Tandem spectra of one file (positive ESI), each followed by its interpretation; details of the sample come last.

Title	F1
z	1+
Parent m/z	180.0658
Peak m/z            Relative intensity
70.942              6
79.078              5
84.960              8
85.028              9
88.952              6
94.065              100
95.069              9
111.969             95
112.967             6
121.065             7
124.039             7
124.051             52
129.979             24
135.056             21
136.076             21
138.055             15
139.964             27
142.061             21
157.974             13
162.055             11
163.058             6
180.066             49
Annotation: [M+H]+ of C9H9NO3, probably 4-Acetamidobenzoic acid, CC(=O)Nc1ccc(C(=O)O)cc1. RT = 1.3 min

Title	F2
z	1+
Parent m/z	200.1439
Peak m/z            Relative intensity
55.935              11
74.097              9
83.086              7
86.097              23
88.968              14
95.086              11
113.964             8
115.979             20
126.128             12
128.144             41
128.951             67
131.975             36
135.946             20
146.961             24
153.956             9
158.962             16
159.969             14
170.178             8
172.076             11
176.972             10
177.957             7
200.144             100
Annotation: Fragments with one fitting formula: 95.086 C7H11+. No formula scored well. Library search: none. RT = 3.0 min

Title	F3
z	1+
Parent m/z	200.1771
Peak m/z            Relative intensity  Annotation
57.070              5                   C4H9+ (loss of C6H13N3O)
69.070              10                  C5H9+ (loss of C5H13N3O)
71.049              13                  C4H7O+ (loss of C6H15N3)
72.081              100                 C4H10N+ (loss of C6H12N2O)
73.085              7
74.097              6                   C4H12N+ (loss of C6H10N2O)
81.070              7                   C6H9+ (loss of C4H13N3O)
86.097              7                   C5H12N+ (loss of C5H10N2O)
95.086              8                   C7H11+ (loss of C3H11N3O)
97.065              15                  C6H9O+ (loss of C4H13N3)
115.980             7
121.101             6                   C9H13+ (loss of CH9N3O)
128.144             24                  C8H18N+ (loss of C2H4N2O)
128.951             30
131.974             19
135.946             7
146.962             8
156.138             23                  C9H18NO+ (loss of CH4N2)
158.962             10
159.970             5
177.980             6
183.150             16                  C10H19N2O+ (loss of NH3)
Annotation: Ion C10H22N3O+, likely [M+NH4]+ of C10H18N2O; structure open. RT = 3.2 min

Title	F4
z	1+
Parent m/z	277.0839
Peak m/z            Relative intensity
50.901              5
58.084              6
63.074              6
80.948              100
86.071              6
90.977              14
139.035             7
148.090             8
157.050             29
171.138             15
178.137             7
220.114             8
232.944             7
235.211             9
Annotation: Ion formula probably C13H18KO4+. Another ion of the same compound would help confirm this. Some main peaks are unassigned, so the spectrum may be mixed. RT = 3.9 min

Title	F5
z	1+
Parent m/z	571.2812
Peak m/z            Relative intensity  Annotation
65.945              4
68.879              4
80.948              5
89.060              5
90.977              8
105.036             4
105.946             4
135.044             12                  C8H7O2+
171.985             5
201.055             67                  C12H9O3+ from *C(=O)C=CC=Cc1ccc2c(c1)OCO2
202.058             7
225.013             4
250.724             5
275.050             4
275.698             4
286.144             100                 C17H20NO3+
287.148             15
288.920             5
334.297             5
380.932             5
384.031             5
434.868             5
Annotation: [2M+H]+ of C17H19NO3, probably Piperine, O=C(C=CC=Cc1ccc2c(c1)OCO2)N1CCCCC1. Another ion of the same compound would help confirm this. RT = 4.6 min

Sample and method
Organism or sample type: Homo sapiens
Instrument: Q Exactive
Material: serum
Study: U19 T1000 Serum Untargeted Metabolomics
